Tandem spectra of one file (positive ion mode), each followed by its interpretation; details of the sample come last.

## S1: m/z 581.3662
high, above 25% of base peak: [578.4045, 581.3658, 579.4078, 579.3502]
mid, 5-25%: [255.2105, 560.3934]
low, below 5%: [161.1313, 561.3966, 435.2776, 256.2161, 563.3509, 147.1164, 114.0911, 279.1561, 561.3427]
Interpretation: Tentative composition C40H45N4+. This scan alone may not settle the call. Much of the strong signal is not assigned to this ion. RT = 278 s

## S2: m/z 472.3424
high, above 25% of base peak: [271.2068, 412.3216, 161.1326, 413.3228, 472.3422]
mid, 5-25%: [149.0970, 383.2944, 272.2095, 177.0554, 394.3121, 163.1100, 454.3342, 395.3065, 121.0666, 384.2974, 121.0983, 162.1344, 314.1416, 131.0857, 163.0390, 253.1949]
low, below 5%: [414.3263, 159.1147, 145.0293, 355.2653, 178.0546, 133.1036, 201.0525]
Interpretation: The ion is C29H46NO4+. Likely class: Steroids and steroid derivatives. Estimated probability 0.99. RT = 343 s.
Annotated peaks: 472.3422 precursor; 412.3216 C27H42NO2+; 383.2944 C26H39O2+; 253.1949 C19H25+; 177.0554 C10H9O3+; 163.0390 C9H7O3+; 161.1326 C12H17+; 149.0970 C10H13O+; 145.0293 C9H5O2+; 131.0857 C10H11+

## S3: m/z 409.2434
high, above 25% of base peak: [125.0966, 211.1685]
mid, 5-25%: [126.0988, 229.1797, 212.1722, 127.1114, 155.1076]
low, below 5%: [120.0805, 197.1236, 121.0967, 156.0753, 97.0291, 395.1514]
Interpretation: Small ions: 127.1114 C8H15O+, 125.0966 C8H13O+. RT = 212 s

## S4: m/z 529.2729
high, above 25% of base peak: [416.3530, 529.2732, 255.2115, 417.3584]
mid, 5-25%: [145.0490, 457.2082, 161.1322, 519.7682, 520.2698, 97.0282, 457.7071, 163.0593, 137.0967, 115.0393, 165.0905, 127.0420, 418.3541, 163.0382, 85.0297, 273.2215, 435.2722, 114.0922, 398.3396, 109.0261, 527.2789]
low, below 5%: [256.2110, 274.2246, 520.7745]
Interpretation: Small ions: 161.1322 C12H17+, 137.0967 C9H13O+, 115.0393 C5H7O3+, 97.0282 C5H5O2+. RT = 274 s

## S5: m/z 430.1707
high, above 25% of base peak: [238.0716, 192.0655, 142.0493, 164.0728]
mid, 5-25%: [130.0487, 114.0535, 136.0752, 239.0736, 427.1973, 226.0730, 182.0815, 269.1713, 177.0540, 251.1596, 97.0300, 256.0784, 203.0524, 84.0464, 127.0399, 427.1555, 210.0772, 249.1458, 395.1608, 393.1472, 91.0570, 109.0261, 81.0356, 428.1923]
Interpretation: Tentative composition C19H28NO10+. Estimated probability 0.53. RT = 211 s.
Annotated peaks: 238.0716 C11H12NO5+; 210.0772 C10H12NO4+; 192.0655 C10H10NO3+; 182.0815 C9H12NO3+; 177.0540 C10H9O3+; 142.0493 C6H8NO3+; 136.0752 C8H10NO+; 127.0399 C6H7O3+

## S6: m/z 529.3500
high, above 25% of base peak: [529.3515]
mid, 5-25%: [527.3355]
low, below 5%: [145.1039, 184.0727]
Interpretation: Tentative composition C30H50NaO6+. RT = 374 s

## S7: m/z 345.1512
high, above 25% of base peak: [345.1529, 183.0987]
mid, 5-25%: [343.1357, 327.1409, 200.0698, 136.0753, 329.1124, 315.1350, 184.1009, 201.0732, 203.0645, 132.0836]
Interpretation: Mass differences fit H2O to 327.1409, C6H10O5 to 183.0987. RT = 54 s

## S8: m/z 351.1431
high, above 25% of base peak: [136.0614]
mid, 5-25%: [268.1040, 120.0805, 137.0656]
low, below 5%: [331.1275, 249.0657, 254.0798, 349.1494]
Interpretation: Small ions: 136.0614 C5H6N5+, 120.0805 C8H10N+. RT = 70 s

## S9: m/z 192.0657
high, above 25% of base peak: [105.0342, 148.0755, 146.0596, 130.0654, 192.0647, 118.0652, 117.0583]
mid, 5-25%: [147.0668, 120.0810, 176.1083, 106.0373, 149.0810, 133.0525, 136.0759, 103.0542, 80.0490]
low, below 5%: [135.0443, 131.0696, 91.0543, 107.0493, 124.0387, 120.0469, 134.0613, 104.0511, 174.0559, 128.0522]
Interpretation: C10H10NO3+; most likely C10H9NO3 as [M+H]+. No structure assigned. Estimated probability 0.84. RT = 49 s.
Annotated peaks: 192.0647 precursor; 148.0755 C9H10NO+; 146.0596 C9H8NO+; 136.0759 C8H10NO+; 135.0443 C8H7O2+; 130.0654 C9H8N+; 120.0810 C8H10N+; 118.0652 C8H8N+; 117.0583 C8H7N+•; 107.0493 C7H7O+; 105.0342 C7H5O+; 103.0542 C8H7+; 91.0543 C7H7+; 80.0490 C5H6N+

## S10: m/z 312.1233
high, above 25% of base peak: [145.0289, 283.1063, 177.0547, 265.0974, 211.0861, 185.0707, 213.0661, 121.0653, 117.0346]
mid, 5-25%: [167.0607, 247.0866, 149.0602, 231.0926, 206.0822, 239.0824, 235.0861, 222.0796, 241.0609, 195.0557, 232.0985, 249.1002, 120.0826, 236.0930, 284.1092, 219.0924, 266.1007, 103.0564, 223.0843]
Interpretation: The ion is C18H18NO4+. Much of the strong signal is not assigned to this ion. RT = 216 s

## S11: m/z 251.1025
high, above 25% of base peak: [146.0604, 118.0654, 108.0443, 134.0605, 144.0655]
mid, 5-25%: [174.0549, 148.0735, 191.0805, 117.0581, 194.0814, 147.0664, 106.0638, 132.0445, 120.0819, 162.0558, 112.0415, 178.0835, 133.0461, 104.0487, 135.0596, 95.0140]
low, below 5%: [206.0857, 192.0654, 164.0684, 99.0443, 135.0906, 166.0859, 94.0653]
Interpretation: Tentative composition C12H15N2O4+. Estimated probability 0.59. RT = 58 s.
Annotated peaks: 194.0814 C10H12NO3+; 192.0654 C10H10NO3+; 174.0549 C10H8NO2+; 162.0558 C9H8NO2+; 146.0604 C9H8NO+; 144.0655 C6H10NO3+; 134.0605 C8H8NO+; 132.0445 C8H6NO+; 118.0654 C8H8N+; 117.0581 C8H7N+•; 108.0443 C6H6NO+; 104.0487 C7H6N+

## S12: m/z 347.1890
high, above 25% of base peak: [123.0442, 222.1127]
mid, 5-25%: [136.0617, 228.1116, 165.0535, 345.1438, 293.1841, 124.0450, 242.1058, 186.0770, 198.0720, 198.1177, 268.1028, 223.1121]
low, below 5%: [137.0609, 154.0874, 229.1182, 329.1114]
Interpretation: Small ions: 136.0617 C5H6N5+, 123.0442 C7H7O2+. RT = 99 s

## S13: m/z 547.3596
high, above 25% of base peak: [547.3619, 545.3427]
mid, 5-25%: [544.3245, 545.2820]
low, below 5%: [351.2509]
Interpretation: Tentative composition C30H52NaO7+. This scan alone may not settle the call. RT = 365 s

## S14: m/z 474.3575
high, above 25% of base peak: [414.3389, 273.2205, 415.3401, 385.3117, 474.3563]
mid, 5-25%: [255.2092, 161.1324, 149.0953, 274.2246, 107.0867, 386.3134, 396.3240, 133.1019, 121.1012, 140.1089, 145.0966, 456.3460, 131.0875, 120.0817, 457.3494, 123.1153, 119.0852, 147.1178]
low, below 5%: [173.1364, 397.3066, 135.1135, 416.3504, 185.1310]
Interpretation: Small ions: 161.1324 C12H17+, 121.1012 C9H13+, 119.0852 C9H11+. RT = 330 s

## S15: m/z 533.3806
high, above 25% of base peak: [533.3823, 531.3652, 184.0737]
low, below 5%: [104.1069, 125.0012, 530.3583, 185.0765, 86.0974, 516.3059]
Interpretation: Small ions: 104.1069 C5H14NO+. Ranked ion formulas (unconfirmed): C27H53N2O8+ (77% of fragment height). RT = 361 s

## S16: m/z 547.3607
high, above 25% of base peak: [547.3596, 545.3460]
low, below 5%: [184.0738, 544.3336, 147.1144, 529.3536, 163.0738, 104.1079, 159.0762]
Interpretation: Tentative composition C30H52NaO7+. RT = 330 s

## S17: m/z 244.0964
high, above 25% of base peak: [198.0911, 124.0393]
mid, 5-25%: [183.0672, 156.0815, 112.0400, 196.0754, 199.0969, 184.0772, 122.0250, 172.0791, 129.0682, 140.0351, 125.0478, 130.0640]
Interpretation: Mass differences fit CH2O2 to 198.0911. Ranked ion formulas (unconfirmed): C14H14NO3+ (37% of fragment height). If right, neutral C14H13NO3, [M+H]+. Assuming C14H14NO3+: fragments: 198.0911 C13H12NO+, 196.0754 C13H10NO+, 156.0815 C11H10N+, 140.0351 C6H6NO3+, 124.0393 C6H6NO2+, 112.0400 C5H6NO2+. RT = 81 s

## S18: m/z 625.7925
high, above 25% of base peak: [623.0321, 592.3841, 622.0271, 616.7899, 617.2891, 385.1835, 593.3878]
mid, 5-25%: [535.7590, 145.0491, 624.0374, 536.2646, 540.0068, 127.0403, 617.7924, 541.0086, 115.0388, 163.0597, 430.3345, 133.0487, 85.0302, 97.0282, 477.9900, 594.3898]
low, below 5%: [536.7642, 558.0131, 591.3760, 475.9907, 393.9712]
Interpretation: Small ions: 115.0388 C5H7O3+, 97.0282 C5H5O2+. RT = 225 s

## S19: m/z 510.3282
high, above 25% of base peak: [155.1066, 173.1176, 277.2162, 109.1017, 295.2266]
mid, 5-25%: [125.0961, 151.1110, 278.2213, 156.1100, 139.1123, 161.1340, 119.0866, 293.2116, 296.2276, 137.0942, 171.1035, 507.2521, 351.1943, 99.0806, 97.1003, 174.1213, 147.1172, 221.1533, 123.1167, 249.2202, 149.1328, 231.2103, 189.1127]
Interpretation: C24H48NO10+; most likely C24H44O10 as [M+NH4]+. No structure assigned. Estimated probability 0.89. RT = 290 s.
Annotated peaks: 277.2162 C18H29O2+; 231.2103 C17H27+; 221.1533 C14H21O2+; 189.1127 C9H17O4+; 173.1176 C9H17O3+; 171.1035 C12H13N+•; 155.1066 C9H15O2+; 151.1110 C10H15O+; 149.1328 C11H17+; 147.1172 C11H15+; 139.1123 C9H15O+; 125.0961 C8H13O+; 123.1167 C9H15+; 109.1017 C8H13+; 99.0806 C6H11O+; 97.1003 C7H13+

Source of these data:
Source given for the study: food metagenome
MS platform: maXis
This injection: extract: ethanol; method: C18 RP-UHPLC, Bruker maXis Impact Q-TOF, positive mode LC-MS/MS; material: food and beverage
Project: Global Foodomics dataset 3500
